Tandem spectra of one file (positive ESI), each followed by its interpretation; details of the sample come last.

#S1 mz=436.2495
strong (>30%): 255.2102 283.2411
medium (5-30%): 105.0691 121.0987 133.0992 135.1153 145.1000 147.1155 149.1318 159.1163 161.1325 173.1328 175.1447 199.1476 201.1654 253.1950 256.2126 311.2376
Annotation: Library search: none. Formula: undetermined. Small ions: 173.1328 C13H17+, 161.1325 C12H17+. RT 5.3 min.

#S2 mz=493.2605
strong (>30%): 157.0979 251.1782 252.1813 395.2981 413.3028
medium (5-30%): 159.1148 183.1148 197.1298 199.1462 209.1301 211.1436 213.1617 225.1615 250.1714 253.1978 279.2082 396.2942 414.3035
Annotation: Ion formula probably C27H41O6S+. Class: Steroids and steroid derivatives. Confidence 0.76. RT 3.8 min.
Peak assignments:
  413.3028 C27H41O3+ (loss of SO3)
  279.2082 C21H27+
  253.1978 C16H29S+
  251.1782 C19H23+
  225.1615 C17H21+
  213.1617 C16H21+
  209.1301 C16H17+
  199.1462 C15H19+
  183.1148 C14H15+

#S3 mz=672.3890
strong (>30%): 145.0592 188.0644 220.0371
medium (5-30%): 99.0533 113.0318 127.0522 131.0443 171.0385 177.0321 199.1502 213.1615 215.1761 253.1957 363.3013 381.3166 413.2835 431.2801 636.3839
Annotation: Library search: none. Formula: undetermined. Small ions: 171.0385 C6H7N2O4+, 145.0592 C5H9N2O3+. RT 4.5 min.

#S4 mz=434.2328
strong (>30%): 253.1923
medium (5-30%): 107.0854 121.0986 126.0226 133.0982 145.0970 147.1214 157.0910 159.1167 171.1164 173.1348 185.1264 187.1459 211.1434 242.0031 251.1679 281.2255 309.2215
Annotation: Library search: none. Formula: undetermined. Small ions: 159.1167 C12H15+, 107.0854 C8H11+. RT 3.5 min.

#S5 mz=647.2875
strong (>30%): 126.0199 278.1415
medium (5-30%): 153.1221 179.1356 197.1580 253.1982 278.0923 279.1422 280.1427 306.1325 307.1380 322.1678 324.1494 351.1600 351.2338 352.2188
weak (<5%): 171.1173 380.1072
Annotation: C26H51N2O12S2+; most likely C13H25NO6S as [2M+H]+. No structure assigned. Another ion of the same compound would help confirm this. Confidence 0.71. RT 3.4 min.
Peak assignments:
  278.1415 C12H24NO4S+
  253.1982 C16H29S+
  171.1173 C13H15+
  126.0199 C5H4NO3+

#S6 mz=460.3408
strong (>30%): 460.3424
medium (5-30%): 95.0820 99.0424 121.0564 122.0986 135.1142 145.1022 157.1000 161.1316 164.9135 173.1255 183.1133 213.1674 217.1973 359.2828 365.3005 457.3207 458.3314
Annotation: Ion formula probably C26H47NNaO4+. Another ion of the same compound would help confirm this. RT 5.9 min.

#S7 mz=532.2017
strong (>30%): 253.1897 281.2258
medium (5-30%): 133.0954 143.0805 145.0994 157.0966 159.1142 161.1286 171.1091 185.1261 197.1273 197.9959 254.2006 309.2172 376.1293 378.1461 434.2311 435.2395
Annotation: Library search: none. Formula: undetermined. Small ions: 133.0954 C5H13N2O2+. RT 3.5 min.

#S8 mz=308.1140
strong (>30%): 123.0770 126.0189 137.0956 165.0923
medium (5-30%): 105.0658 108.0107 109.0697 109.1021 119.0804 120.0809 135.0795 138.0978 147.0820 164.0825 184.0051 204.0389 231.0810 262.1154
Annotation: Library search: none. Formula: undetermined. Small ions: 126.0189 C5H4NO3+, 120.0809 C8H10N+, 109.1021 C8H13+. RT 2.7 min.

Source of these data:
Source given for the study: animalia
Instrument: maXis
Preparation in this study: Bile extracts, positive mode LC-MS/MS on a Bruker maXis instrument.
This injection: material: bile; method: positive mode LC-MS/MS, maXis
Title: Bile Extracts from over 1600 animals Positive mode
